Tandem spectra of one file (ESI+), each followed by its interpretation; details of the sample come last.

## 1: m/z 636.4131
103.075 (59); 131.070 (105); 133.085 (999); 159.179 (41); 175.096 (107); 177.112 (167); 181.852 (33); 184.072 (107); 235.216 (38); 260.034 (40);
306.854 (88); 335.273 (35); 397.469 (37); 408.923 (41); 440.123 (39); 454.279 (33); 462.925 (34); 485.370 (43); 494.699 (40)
By mass alone: 133.085 C6H13O3+, 131.070 C6H11O3+, 103.075 C5H11O2+. Often a marker: 133.085 (polyethylene glycol unit); isomers are possible. No confident formula. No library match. Elutes at 4.9 min.

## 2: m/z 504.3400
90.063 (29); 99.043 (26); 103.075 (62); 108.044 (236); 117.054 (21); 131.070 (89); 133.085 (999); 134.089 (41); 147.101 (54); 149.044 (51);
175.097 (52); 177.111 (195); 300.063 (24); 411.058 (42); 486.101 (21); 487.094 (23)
By mass alone: 147.101 C7H15O3+, 133.085 C6H13O3+, 131.070 C6H11O3+, 108.044 C6H6NO+, 103.075 C5H11O2+. Often a marker: 133.085 (polyethylene glycol unit); isomers are possible. Ranked ion formulas (unconfirmed): C28H46N3O5+, score 0.31; C24H52NNaO6P+, score 0.10; C26H51NO6P+, score 0.09. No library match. Elutes at 4.4 min.

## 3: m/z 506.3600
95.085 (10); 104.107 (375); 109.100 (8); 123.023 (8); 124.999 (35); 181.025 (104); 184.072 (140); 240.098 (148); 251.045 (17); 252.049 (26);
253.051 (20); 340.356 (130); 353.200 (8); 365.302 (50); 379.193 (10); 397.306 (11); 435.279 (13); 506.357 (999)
C26H53NO6P+; most likely C26H52NO6P as [M+H]+. No structure assigned. Class: Glycerophospholipids. Elutes at 19.9 min.
Peak assignments: 506.357 C26H53NO6P+ precursor; 365.302 C23H41O3+; 340.356 C22H46NO+; 240.098 C8H19NO5P+; 184.072 C5H15NO4P+; 181.025 C5H10O5P+; 124.999 C2H6O4P+; 104.107 C5H14NO+

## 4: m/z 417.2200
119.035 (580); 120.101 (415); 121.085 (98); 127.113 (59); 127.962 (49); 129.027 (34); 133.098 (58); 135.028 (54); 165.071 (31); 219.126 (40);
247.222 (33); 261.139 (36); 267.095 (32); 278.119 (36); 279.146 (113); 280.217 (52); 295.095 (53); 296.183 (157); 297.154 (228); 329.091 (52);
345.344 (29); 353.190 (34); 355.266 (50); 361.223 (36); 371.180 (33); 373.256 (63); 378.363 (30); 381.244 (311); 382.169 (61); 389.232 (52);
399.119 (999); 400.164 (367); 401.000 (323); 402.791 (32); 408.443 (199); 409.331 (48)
Precursor loses HCl to 381.244. By mass alone: 120.101 C5H14NO2+, 119.035 C5H3N4+. No confident formula. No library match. Elutes at 2.7 min.

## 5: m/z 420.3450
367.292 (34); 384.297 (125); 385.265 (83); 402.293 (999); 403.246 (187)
Ion formula probably C26H46NO3+. Some main peaks are unassigned, so the spectrum may be mixed. Elutes at 13.1 min.

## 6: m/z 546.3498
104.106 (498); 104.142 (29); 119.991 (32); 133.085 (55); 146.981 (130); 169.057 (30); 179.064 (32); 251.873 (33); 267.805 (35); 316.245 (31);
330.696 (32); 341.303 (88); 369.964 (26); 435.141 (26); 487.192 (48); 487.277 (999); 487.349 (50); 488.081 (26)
Tentatively the lipid LPC 18:0 (C26H54NO7P, [M+Na]+). Elutes at 21.6 min.
Peak assignments: 487.349 C25H53NaO5P+ (loss of CHNO2); 487.277 C23H45NaO7P+ (loss of C3H9N); 341.303 C21H41O3+; 146.981 C2H5NaO4P+; 104.106 C5H14NO+

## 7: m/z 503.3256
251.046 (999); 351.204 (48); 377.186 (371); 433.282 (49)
Ion formula probably C30H48O4P+. Elutes at 21.4 min.
Structure candidates for C30H47O4P [M+H]+, most likely first: bis(4-nonylphenyl) hydrogen phosphate, CCCCCCCCCc1ccc(OP(=O)(O)Oc2ccc(CCCCCCCCC)cc2)cc1: 0.46; dinonyl (2-phenylphenyl) phosphate, CCCCCCCCCOP(=O)(OCCCCCCCCC)Oc1ccccc1-c1ccccc1: 0.12; bis[4-(6-methyloctan-3-yl)phenyl] hydrogen phosphate, CCC(C)CCC(CC)c1ccc(OP(=O)(O)Oc2ccc(C(CC)CCC(C)CC)cc2)cc1: 0.06; octadecyl diphenyl phosphate, CCCCCCCCCCCCCCCCCCOP(=O)(Oc1ccccc1)Oc1ccccc1: 0.04; not listed: 0.32
Peak assignments: 433.282 C26H42O3P+ (loss of C4H6O); 377.186 C21H30O4P+; 251.046 C12H12O4P+

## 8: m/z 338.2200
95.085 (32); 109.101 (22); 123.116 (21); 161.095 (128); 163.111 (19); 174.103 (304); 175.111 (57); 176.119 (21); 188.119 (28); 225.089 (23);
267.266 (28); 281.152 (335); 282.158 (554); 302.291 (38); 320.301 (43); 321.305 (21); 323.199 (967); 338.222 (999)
Ion formula probably C21H28N3O+. Elutes at 18.8 min.
Peak assignments: 338.222 C21H28N3O+ precursor; 323.199 C20H25N3O+•; 282.158 C17H20N3O+ (loss of C4H8); 281.152 C17H19N3O+•; 175.111 C12H15O+; 174.103 C12H14O+•; 161.095 C11H13O+

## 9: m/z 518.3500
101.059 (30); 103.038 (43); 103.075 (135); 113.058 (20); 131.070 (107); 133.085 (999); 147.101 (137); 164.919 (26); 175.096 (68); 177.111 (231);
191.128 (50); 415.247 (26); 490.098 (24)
By mass alone: 147.101 C7H15O3+, 133.085 C6H13O3+, 131.070 C6H11O3+, 103.075 C5H11O2+. Often a marker: 133.085 (polyethylene glycol unit); isomers are possible. No confident formula. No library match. Elutes at 4.8 min.

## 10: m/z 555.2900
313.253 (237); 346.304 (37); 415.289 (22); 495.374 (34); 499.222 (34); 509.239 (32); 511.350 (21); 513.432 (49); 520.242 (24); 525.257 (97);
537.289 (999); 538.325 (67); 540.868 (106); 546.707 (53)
Ion formula probably C30H44NaO8+. Some main peaks are unassigned, so the spectrum may be mixed. Elutes at 12.4 min.

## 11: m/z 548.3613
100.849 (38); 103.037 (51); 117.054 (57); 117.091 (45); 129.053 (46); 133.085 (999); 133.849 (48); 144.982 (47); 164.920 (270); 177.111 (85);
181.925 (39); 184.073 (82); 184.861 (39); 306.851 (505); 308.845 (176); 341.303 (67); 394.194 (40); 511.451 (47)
By mass alone: 133.085 C6H13O3+, 117.054 C5H9O3+. Often a marker: 133.085 (polyethylene glycol unit); isomers are possible. No confident formula. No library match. Elutes at 4.9 min.

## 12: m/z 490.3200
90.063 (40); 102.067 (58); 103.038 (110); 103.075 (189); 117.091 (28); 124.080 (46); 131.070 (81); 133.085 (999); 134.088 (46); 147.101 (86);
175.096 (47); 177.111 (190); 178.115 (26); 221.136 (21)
By mass alone: 147.101 C7H15O3+, 133.085 C6H13O3+, 131.070 C6H11O3+, 103.075 C5H11O2+, 103.038 C4H7O3+. Often a marker: 133.085 (polyethylene glycol unit); isomers are possible. No confident formula. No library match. Elutes at 4.3 min.

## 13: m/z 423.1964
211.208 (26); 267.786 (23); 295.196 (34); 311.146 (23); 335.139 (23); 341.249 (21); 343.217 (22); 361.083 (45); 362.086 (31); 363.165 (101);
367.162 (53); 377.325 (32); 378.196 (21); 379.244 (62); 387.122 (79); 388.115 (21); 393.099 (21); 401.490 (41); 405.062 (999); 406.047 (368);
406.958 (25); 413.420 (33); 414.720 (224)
Ion formula probably C20H32NaO8+. Another ion of the same compound would help confirm this. Some main peaks are unassigned, so the spectrum may be mixed. Elutes at 2.0 min.

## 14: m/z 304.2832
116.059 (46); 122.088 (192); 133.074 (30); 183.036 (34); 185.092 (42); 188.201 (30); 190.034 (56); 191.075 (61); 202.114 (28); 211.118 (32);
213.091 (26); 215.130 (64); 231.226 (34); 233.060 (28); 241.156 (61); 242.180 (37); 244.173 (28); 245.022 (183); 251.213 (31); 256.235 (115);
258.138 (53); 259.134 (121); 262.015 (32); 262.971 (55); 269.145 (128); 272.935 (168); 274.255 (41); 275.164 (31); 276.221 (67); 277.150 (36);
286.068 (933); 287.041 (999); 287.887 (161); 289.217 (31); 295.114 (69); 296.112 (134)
Ion formula probably C17H38NO3+. This scan alone may not settle the call. Some main peaks are unassigned, so the spectrum may be mixed. Elutes at 6.0 min.

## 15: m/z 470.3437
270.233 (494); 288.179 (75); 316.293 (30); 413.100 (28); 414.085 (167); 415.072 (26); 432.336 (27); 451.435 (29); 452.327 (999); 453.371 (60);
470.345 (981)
Ion formula probably C26H48NO6+. Elutes at 19.8 min.

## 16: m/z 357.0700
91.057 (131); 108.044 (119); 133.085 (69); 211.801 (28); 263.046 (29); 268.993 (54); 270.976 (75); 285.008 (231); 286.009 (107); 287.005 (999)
By mass alone: 133.085 C6H13O3+, 108.044 C6H6NO+. No confident formula. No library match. Elutes at 3.9 min.

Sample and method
Species: Homo sapiens
MS platform: LTQ Orbitrap Velos
Preparation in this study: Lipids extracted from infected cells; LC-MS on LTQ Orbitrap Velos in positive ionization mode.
Dose: MOI 5
Strain: 2B4
Method: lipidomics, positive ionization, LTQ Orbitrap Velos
Time: 72 h post-infection
Treatment: icSARS-CoV infection
Material: cells
Study: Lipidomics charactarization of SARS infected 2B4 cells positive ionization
Tags: proteomics
